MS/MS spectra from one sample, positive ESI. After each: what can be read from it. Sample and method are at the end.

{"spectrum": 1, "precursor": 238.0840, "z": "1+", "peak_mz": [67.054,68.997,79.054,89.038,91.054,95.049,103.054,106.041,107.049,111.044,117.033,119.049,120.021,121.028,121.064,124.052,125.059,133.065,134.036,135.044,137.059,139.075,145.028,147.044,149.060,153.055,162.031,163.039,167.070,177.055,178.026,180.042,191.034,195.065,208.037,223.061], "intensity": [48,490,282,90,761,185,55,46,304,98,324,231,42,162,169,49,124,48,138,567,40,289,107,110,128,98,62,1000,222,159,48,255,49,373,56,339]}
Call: Ranked ion formulas (unconfirmed): C8H17NO5P+ (score 0.55, explains 100%). If right, neutral C8H16NO5P, [M+H]+. Under C8H17NO5P+: peaks explained: 208.037 C6H11NO5P+, 180.042 C5H11NO4P+, 178.026 C5H9NO4P+, 162.031 C5H9NO3P+, 139.075 C8H11O2+, 137.059 C8H9O2+, 135.044 C8H7O2+, 125.059 C7H9O2+, 121.064 C8H9O+, 121.028 C7H5O2+, 119.049 C8H7O+, 117.033 C8H5O+, 111.044 C6H7O2+, 107.049 C7H7O+, 103.054 C8H7+, 95.049 C6H7O+, 91.054 C7H7+, 89.038 C7H5+, 79.054 C6H7+, 68.997 C3HO2+, 67.054 C5H7+. Retention 6.5 min.

{"spectrum": 2, "precursor": 404.2435, "z": "1+", "peak_mz": [79.054,81.069,85.064,93.070,95.049,105.070,107.049,109.064,113.059,123.080,129.069,133.064,137.059,137.070,147.116,157.101,165.091,175.112,187.075,188.827,233.154], "intensity": [78,714,539,93,88,91,1000,128,163,101,63,200,317,65,95,198,302,961,65,61,304], "ion": ["C6H7+","C6H9+","C5H9O+","C7H9+","C6H7O+","C8H9+","C7H7O+","C7H9O+","C6H9O2+","C8H11O+","C10H9+","C9H9O+","C8H9O2+","","C11H15+","C12H13+","C10H13O2+","C12H15O+","C12H11O2+","",""]}
Call: Likely formula C23H30O5 ([M+NH4]+, ion C23H34NO5+). Retention 6.5 min.

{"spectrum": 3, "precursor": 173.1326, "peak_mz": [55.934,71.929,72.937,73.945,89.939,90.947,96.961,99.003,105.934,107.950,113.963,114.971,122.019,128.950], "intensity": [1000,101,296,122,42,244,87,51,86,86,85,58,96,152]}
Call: Likely inorganic or metal-containing ion. Retention 6.7 min.

{"spectrum": 4, "precursor": 171.1494, "peak_mz": [53.939,55.054,57.070,60.957,70.941,72.044,72.937,78.997,83.085,88.952,89.070,97.007,103.939,106.963,112.975,120.024], "intensity": [282,439,51,87,106,1000,52,303,165,561,166,241,40,109,41,46], "ion": ["","C4H7+","C4H9+","","","C3H6NO+ (C6H13N lost)","","","C6H11+ (C3H8N2O lost)","","C3H9N2O+ (C6H10 lost)","","","","",""]}
Call: Likely formula C9H18N2O ([M+H]+, ion C9H19N2O+). Retention 6.7 min.
Possible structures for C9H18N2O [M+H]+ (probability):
- 3-Cyclohexyl-1,1-dimethylurea, CN(C)C(=O)NC1CCCCC1: 0.44
- not listed: 0.56

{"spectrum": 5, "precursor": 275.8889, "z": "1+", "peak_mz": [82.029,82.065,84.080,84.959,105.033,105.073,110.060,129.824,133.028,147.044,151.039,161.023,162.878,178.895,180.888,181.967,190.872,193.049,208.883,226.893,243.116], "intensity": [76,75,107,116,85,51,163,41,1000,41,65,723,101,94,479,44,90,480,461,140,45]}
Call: Not annotated. Retention 6.7 min.

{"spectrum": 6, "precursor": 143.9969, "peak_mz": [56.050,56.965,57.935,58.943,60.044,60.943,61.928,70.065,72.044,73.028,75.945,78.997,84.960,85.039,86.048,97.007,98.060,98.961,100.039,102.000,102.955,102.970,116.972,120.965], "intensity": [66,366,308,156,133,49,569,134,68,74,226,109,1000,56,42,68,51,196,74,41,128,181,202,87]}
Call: Likely inorganic or metal-containing ion. Retention 6.7 min.

{"spectrum": 7, "precursor": 344.2222, "z": "1+", "peak_mz": [89.059,107.049,121.064,133.064,135.080,137.060,139.075,145.065,147.080,151.075,159.081,161.096,163.075,165.091,177.091,179.106,191.106,225.126,238.099,253.124,254.129,256.109,256.918,270.125,285.150], "intensity": [132,167,1000,61,231,44,65,52,405,263,48,61,850,538,88,56,188,89,61,63,54,97,44,135,127], "ion": ["","C7H7O+","C8H9O+","C9H9O+","C9H11O+","C8H9O2+","C8H11O2+","C10H9O+","C10H11O+","C9H11O2+","C11H11O+","C11H13O+","C10H11O2+","C10H13O2+","C11H13O2+","C11H15O2+","C12H15O2+","C16H17O+","","","","","","",""]}
Call: Tentative composition C21H30NO3+. Retention 6.8 min.

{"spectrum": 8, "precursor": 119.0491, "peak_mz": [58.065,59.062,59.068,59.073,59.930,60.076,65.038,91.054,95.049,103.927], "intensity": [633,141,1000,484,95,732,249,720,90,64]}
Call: Ion formula C8H7O+; adduct and structure open. May be an in-source fragment. Some main peaks are unassigned, so the spectrum may be mixed. Retention 6.8 min.

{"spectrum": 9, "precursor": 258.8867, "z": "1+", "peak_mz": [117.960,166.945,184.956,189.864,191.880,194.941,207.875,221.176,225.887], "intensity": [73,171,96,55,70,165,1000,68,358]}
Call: Likely inorganic or metal-containing ion. Retention 7.0 min.

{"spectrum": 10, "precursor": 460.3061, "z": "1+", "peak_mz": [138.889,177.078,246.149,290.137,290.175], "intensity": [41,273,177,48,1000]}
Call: Tentative composition C27H42NO5+. Retention 7.0 min.

{"spectrum": 11, "precursor": 341.1383, "z": "1+", "peak_mz": [93.069,133.028,137.059,144.819,151.075,154.122,157.064,174.068,175.075,177.092,187.075,189.090,203.084,211.075,212.866,231.080,239.070,240.078,247.077,248.083,256.072,263.106,270.089,271.096,276.078,279.101,280.110,283.097,291.102,296.107,301.200,308.108], "intensity": [72,88,1000,55,90,240,75,103,227,57,450,147,54,170,52,152,96,102,62,84,137,132,248,242,100,70,69,98,222,83,65,60], "ion": ["C7H9+","C8H5O2+","C8H9O2+","","C9H11O2+","","C11H9O+","C11H10O2+•","C11H11O2+","","C12H11O2+","C12H13O2+","C16H11+","C14H11O2+","","C17H11O+","C15H11O3+","C15H12O3+•","","","C15H12O4+•","C18H15O2+ (C2H6O3 lost)","C16H14O4+•","C16H15O4+ (C4H6O lost)","","C18H15O3+ (C2H6O2 lost)","","","C19H15O3+ (CH6O2 lost)","","",""]}
Call: [M+H-H2O]+ of C20H22O6; probably pinoresinol, COc1cc(C2OCC3C(c4ccc(O)c(OC)c4)OCC23)ccc1O or a near isomer. Retention 7.1 min.
Possible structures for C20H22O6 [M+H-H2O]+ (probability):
- pinoresinol, COc1cc(C2OCC3C(c4ccc(O)c(OC)c4)OCC23)ccc1O: 0.28
- COc1ccc(C2OCC3C(c4ccc(OC)c(O)c4)OCC23)cc1O: 0.07
- COc1cc(C2c3cc(O)c(OC)cc3CC3C(O)OCC23)ccc1O: 0.04
- not listed: 0.61

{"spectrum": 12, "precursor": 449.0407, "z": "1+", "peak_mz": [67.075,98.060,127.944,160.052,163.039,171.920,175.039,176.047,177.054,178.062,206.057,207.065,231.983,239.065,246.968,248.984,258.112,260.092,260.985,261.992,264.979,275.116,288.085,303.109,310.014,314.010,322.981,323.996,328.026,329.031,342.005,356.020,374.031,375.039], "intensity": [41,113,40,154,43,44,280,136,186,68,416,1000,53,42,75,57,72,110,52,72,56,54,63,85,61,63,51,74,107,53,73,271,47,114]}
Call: Precursor loses C2H2O3 to 375.039. Low-mass fragments fit 98.060 C5H8NO+. Retention 7.1 min.

{"spectrum": 13, "precursor": 474.2851, "z": "1+", "peak_mz": [97.065,137.060,151.075,163.075,165.091,175.075,177.091,179.107,189.091,191.107,193.122,201.091,203.107,215.106,233.117,281.117,283.133,293.154,295.133,297.112,297.150,299.128,301.143,311.127,311.165,321.149,335.165,338.151,339.159,353.175,355.190,397.202], "intensity": [566,194,188,259,417,104,235,166,574,243,130,44,66,111,118,44,86,59,74,51,70,50,66,101,142,101,83,62,126,1000,91,50], "ion": ["C6H9O+","C8H9O2+","C9H11O2+","C10H11O2+","C10H13O2+","C11H11O2+","C11H13O2+","C11H15O2+","C12H13O2+","C12H15O2+","C12H17O2+","C13H13O2+","","C14H15O2+","C14H17O3+","","","","","","","","C18H21O4+","","","","","","","","C22H27O4+",""]}
Call: Likely formula C27H36O6 ([M+NH4]+, ion C27H40NO6+). Retention 7.2 min.

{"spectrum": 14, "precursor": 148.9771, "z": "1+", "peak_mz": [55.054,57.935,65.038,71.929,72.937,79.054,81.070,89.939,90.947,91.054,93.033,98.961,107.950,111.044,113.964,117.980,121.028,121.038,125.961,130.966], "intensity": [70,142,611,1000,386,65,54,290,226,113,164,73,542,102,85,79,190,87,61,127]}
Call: Likely inorganic or metal-containing ion. Retention 7.2 min.

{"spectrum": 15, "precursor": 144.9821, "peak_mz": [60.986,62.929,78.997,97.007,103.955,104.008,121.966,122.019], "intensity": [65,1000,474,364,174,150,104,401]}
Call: Likely inorganic or metal-containing ion. Retention 7.3 min.

{"spectrum": 16, "precursor": 456.2744, "z": "1+", "peak_mz": [97.065,137.059,149.060,151.075,163.075,165.091,175.075,177.091,179.107,187.075,189.091,191.106,193.122,201.091,203.107,215.107,217.122,219.101,233.117,281.117,283.133,293.153,295.133,297.112,297.149,299.127,301.143,311.127,311.164,321.148,325.179,335.163,338.151,339.159,353.174,355.190], "intensity": [950,257,58,259,426,599,175,328,231,50,934,382,129,78,97,124,51,58,164,62,78,69,93,73,124,65,70,174,155,90,53,67,68,113,1000,73], "ion": ["C6H9O+","C8H9O2+","C9H9O2+","C9H11O2+","C10H11O2+","C10H13O2+","C11H11O2+","C11H13O2+","C11H15O2+","C12H11O2+","C12H13O2+","C12H15O2+","C12H17O2+","C13H13O2+","C13H15O2+","C14H15O2+","C14H17O2+","C13H15O3+","C14H17O3+","C18H17O3+","C18H19O3+","C20H21O2+","C19H19O3+","C18H17O4+","C19H21O3+","C18H19O4+","C18H21O4+","C19H19O4+","C20H23O3+","","C21H25O3+","","","C21H23O4+","C22H25O4+","C22H27O4+"]}
Call: Likely formula C27H34O5 ([M+NH4]+, ion C27H38NO5+). Retention 7.4 min.

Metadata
Source: Piper fimbriulatum
Method: Orbitrap ID-X, LC-MS/MS
Title: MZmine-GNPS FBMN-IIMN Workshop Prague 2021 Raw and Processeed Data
